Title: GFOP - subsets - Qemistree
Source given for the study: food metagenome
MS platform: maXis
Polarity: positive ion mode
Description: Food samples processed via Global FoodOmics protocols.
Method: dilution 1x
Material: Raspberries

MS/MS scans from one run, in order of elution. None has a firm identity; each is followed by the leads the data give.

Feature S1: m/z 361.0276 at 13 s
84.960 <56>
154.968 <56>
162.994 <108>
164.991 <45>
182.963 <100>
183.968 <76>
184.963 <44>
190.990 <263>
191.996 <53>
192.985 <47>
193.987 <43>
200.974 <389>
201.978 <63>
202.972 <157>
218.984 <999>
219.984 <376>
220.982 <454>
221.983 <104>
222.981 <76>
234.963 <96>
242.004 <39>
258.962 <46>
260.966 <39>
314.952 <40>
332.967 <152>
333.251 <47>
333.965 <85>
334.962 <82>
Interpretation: Reads as inorganic or metal-containing ion. (p = 0.80)

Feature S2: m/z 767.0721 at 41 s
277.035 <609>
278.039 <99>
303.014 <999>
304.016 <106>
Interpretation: Ion formula probably C34H23O21+. Likely class: Tannins. (p = 0.60).
Peak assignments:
277.035 C13H9O7+

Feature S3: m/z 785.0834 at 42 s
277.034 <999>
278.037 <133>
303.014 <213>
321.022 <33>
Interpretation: Likely formula C34H24O22 ([M+H]+, ion C34H25O22+). Likely class: Tannins. (p = 0.98).
Peak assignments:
277.034 C13H9O7+
Candidates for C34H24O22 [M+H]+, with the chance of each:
Pedunculagin, O=C1OCC2OC(O)C3OC(=O)c4cc(O)c(O)c(O)c4-c4c(cc(O)c(O)c4O)C(=O)OC3C2OC(=O)c2cc(O)c(O)c(O)c2-c2c1cc(O)c(O)c2O 0.30
none of these 0.70

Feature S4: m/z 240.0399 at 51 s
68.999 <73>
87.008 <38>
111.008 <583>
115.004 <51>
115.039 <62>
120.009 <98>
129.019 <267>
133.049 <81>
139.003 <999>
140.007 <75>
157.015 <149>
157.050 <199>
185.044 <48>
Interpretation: Fragments with one fitting formula: 115.004 C4H3O4+, 111.008 C5H3O3+. No confident formula. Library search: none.

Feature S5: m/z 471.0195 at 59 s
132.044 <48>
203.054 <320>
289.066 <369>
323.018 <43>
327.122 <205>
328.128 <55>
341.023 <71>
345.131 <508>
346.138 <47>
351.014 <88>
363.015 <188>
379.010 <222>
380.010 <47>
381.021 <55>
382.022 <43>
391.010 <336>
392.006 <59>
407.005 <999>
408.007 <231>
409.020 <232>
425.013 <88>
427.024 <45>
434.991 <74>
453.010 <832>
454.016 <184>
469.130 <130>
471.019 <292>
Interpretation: Likely formula C21H10O13 ([M+H]+, ion C21H11O13+). Likely class: Tannins. (p = 0.83).
Candidates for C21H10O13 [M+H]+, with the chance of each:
Flavogallonic acid, O=C(O)c1cc(O)c(O)c(O)c1-c1c(O)c(O)c2oc(=O)c3cc(O)c(O)c4oc(=O)c1c2c43 0.48
O=C(O)c1c(O)c(O)c(O)c(O)c1-c1cc2c(=O)oc3c(O)c(O)cc4c(=O)oc(c1O)c2c34 (in silico) 0.03
none of these 0.49

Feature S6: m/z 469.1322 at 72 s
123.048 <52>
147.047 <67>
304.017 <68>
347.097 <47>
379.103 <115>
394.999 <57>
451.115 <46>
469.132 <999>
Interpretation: Ion formula probably C19H26NaO12+. This scan alone may not settle the call.

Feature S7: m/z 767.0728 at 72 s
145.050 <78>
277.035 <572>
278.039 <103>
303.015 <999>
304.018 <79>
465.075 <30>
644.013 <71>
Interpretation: Ion formula probably C34H23O21+. Likely class: Tannins. (p = 0.64).
Peak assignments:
277.035 C13H9O7+
145.050 C6H9O4+
Candidates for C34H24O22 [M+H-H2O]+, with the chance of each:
Pedunculagin, O=C1OCC2OC(O)C3OC(=O)c4cc(O)c(O)c(O)c4-c4c(cc(O)c(O)c4O)C(=O)OC3C2OC(=O)c2cc(O)c(O)c(O)c2-c2c1cc(O)c(O)c2O 0.25
none of these 0.75

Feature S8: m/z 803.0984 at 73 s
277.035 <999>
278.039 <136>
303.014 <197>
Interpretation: Ion formula probably C34H27O23+. (p = 0.62).
Peak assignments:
277.035 C13H9O7+

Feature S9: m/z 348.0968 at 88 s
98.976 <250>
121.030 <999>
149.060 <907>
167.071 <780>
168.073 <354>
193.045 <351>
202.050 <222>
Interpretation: Candidate ion formulas, none certain: C12H19N3O7P+, score 0.11. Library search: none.

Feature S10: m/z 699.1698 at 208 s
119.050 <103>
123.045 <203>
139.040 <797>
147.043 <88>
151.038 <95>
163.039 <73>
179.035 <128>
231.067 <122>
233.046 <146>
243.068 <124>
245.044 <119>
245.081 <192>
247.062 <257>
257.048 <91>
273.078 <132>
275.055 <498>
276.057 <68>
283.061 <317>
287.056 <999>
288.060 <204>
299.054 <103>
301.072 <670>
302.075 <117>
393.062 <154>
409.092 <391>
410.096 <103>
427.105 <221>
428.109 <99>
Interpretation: Fragments with one fitting formula: 139.040 C7H7O3+, 123.045 C7H7O2+. Candidate ion formulas, none certain: C29H35N2O16S+, score 0.13. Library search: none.

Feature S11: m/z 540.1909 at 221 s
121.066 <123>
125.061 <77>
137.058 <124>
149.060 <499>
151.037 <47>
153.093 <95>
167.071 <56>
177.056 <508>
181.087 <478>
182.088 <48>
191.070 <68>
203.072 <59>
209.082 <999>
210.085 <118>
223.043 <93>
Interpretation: Fragments with one fitting formula: 153.093 C9H13O2+, 125.061 C7H9O2+, 121.066 C8H9O+. No confident formula. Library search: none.

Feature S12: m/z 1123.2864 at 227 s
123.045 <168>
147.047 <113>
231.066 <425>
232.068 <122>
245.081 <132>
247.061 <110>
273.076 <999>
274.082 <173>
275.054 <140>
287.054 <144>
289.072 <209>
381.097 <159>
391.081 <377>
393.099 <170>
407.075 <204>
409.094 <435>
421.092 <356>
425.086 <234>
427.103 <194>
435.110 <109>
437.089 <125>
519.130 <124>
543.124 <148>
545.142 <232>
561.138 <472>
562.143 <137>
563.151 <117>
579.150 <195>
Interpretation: No confident formula. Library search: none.

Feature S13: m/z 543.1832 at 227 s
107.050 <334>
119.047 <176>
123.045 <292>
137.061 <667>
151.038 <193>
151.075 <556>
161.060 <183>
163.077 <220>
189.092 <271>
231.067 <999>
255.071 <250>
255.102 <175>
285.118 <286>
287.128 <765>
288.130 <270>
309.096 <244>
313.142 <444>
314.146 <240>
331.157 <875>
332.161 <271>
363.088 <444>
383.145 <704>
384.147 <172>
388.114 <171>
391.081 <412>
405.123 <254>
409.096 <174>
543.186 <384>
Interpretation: Likely formula C26H32O11 ([M+Na]+, ion C26H32NaO11+). This scan alone may not settle the call. (p = 0.81).
Peak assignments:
543.186 C26H32NaO11+ precursor
388.114 C18H21NaO8+•
363.088 C19H16NaO6+
331.157 C19H23O5+
313.142 C17H22NaO4+
309.096 C13H18NaO7+
287.128 C17H19O4+
285.118 C10H21O9+
255.102 C16H15O3+
255.071 C8H15O9+
231.067 C13H11O4+
189.092 C12H13O2+
161.060 C10H9O2+
151.075 C9H11O2+
151.038 C6H8NaO3+
137.061 C8H9O2+
123.045 C7H7O2+
119.047 C6H8NaO+
107.050 C7H7O+
Candidates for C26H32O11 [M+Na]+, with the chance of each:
Dehydrodiconiferyl alcohol 4-O-beta-D-glucopyranoside, COc1cc(C2Oc3c(OC)cc(C=CCO)cc3C2CO)ccc1OC1OC(CO)C(O)C(O)C1O 0.24
Matairesinoside, COc1cc(CC2COC(=O)C2Cc2ccc(OC3OC(CO)C(O)C(O)C3O)c(OC)c2)ccc1O 0.10
Symplocosin, COc1cc(C2OCC3C(c4ccc(OC5OC(CO)C(O)C(O)C5O)c(OC)c4)OCC23)ccc1O 0.08
COCC=Cc1cc(O)c2c(c1)C(CO)C(c1ccc(OC3OC(CO)C(O)C(O)C3O)c(OC)c1)O2 0.03
none of these 0.55

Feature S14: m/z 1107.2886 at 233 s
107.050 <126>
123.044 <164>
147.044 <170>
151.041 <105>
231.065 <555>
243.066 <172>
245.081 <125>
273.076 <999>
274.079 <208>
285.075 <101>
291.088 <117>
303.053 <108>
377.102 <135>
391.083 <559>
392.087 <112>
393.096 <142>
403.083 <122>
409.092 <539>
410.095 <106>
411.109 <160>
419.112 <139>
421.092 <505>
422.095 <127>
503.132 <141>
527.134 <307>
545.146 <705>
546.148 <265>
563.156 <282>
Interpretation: Likely formula C60H50O21 ([M+H]+, ion C60H51O21+). (p = 0.76).
Peak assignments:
503.132 C35H19O4+
421.092 C23H17O8+
419.112 C24H19O7+
411.109 C22H19O8+
409.092 C22H17O8+
403.083 C23H15O7+
391.083 C22H15O7+
377.102 C22H17O6+
291.088 C15H15O6+
273.076 C15H13O5+
245.081 C14H13O4+
243.066 C14H11O4+
231.065 C13H11O4+
147.044 C9H7O2+
123.044 C7H7O2+
107.050 C7H7O+
Candidates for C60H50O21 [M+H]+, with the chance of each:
Oc1ccc(C2Oc3c(c(O)cc(O)c3C3c4c(O)cc(O)c(C5c6c(O)cc(O)c(C7c8c(O)cc(O)cc8OC(c8ccc(O)cc8)C7O)c6OC(c6ccc(O)cc6)C5O)c4OC(c4ccc(O)cc4)C3O)C(O)C2O)cc1 0.41
Oc1ccc2c(c1)OC(c1ccc(O)c(O)c1)C(O)C2c1cc2c(cc1O)OC(c1ccc(O)c(O)c1)C(O)C2c1c(O)c(C2c3ccc(O)cc3OC(c3ccc(O)c(O)c3)C2O)c(O)c2c1OC(c1ccc(O)c(O)c1)C(O)C2 0.09
Oc1ccc(C2Oc3cc(O)cc(O)c3C(OC3c4c(O)cc(O)c(C5c6c(O)cc(O)c(C7c8c(O)cc(O)cc8OC(c8ccc(O)cc8)C7O)c6OC(c6ccc(O)cc6)C5O)c4OC(c4ccc(O)cc4)C3O)C2O)cc1 (in silico) 0.04
none of these 0.46

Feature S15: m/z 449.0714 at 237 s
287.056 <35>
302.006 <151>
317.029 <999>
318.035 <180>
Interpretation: [M+H]+ of C20H16O12; a weak lead is COc1c(O)cc2c(=O)oc3c(O)c(OC4OCC(O)C(O)C4O)cc4c(=O)oc1c2c34 or something close to it. Likely class: Tannins. (p = 0.52).
Peak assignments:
317.029 C15H9O8+
Candidates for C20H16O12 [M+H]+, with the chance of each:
COc1c(O)cc2c(=O)oc3c(O)c(OC4OCC(O)C(O)C4O)cc4c(=O)oc1c2c34 0.25
none of these 0.75

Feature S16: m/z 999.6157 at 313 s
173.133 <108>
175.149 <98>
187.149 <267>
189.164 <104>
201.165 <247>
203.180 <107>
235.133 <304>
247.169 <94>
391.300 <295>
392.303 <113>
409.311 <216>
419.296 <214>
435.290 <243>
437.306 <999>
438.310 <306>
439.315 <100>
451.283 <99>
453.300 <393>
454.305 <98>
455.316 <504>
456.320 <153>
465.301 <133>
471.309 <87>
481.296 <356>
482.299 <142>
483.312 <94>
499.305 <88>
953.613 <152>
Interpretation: Neutral losses: CH2O2 to 953.613. Fragments with one fitting formula: 173.133 C13H17+. No confident formula. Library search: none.

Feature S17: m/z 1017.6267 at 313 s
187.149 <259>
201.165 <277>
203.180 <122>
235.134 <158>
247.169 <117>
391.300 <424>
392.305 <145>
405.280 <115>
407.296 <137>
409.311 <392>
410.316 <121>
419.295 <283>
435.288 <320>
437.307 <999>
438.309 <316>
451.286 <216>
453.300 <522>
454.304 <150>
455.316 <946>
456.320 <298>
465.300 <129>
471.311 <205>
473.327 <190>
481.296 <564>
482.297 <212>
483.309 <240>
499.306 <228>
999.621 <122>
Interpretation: Neutral losses: H2O to 999.621. No confident formula. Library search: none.

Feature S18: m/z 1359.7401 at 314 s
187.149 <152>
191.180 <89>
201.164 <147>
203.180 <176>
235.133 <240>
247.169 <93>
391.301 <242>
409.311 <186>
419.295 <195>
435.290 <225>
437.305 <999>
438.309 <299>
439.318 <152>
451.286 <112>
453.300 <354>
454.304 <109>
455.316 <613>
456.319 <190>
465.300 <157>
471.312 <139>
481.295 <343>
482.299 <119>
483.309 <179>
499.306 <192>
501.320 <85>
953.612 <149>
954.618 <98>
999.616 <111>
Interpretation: [M+H]+ of C72H110O24; probably Coreanoside F1, CC1CCC2(C(=O)OC3OC(CO)C(O)C(O)C3O)CCC3(C)C(=CCC4C5(C)CC(O)C(O)C(C)(C(=O)OC6C(O)CC7(C)C(CCC8(C)C7CC=C7C9C(C(=O)OC%10OC(CO)C(O)C(O)C%10O)(CCC(C)C9(C)O)CCC78C)C6(CO)C(=O)O)C5CCC43C)C2C1(C)O or a near isomer. (p = 0.86).
Peak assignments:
999.616 C49H91O20+
501.320 C37H41O+
499.306 C30H43O6+
483.309 C37H39+
481.295 C30H41O5+
471.312 C29H43O5+
465.300 C30H41O4+
455.316 C29H43O4+
453.300 C29H41O4+
451.286 C29H39O4+
437.305 C29H41O3+
435.290 C29H39O3+
419.295 C29H39O2+
409.311 C28H41O2+
391.301 C28H39O+
247.169 C16H23O2+
235.133 C14H19O3+
203.180 C15H23+
201.164 C15H21+
191.180 C14H23+
187.149 C14H19+
Candidates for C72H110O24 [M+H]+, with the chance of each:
Coreanoside F1, CC1CCC2(C(=O)OC3OC(CO)C(O)C(O)C3O)CCC3(C)C(=CCC4C5(C)CC(O)C(O)C(C)(C(=O)OC6C(O)CC7(C)C(CCC8(C)C7CC=C7C9C(C(=O)OC%10OC(CO)C(O)C(O)C%10O)(CCC(C)C9(C)O)CCC78C)C6(CO)C(=O)O)C5CCC43C)C2C1(C)O 0.27
CC1(C)CCC2(C(=O)OC3OC(CO)C(O)C(O)C3O)CCC3(C)C(=CCC4C5(C)CC(O)C(O)C(C)(C(=O)OC6C(O)CC7(C)C(CCC8(C)C7CC=C7C9C(O)C(C)(C)CCC9(C(=O)OC9OC(CO)C(O)C(O)C9O)CCC78C)C6(CO)C(=O)O)C5CCC43C)C2C1O 0.07
none of these 0.66

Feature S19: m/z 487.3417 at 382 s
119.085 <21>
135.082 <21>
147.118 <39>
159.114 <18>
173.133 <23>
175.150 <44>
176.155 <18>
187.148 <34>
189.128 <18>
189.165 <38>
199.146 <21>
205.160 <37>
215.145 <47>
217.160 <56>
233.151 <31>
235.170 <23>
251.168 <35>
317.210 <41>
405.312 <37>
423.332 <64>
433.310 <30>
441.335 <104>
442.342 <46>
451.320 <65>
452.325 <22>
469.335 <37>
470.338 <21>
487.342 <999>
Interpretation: Likely formula C30H46O5 ([M+H]+, ion C30H47O5+).
